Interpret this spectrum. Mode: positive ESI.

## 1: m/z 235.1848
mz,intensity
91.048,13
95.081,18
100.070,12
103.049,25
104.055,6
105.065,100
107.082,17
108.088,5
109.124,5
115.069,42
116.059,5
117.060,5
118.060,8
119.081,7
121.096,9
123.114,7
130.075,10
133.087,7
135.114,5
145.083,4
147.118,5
No confident match or formula. tR 11.1 min.

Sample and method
The study covers: Salinispora, Pseudomonas stutzeri, Pseudomonas plecoglossicida, Bacillus velezensis
Acquired on: micrOTOF-Q II
Preparation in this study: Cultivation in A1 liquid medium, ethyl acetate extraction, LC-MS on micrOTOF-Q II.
This injection: medium: A1 liquid medium; material: culture extract; extract: ethyl acetate
Title: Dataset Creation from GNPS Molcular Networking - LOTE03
Tags: Marine, Bacteria
Accession: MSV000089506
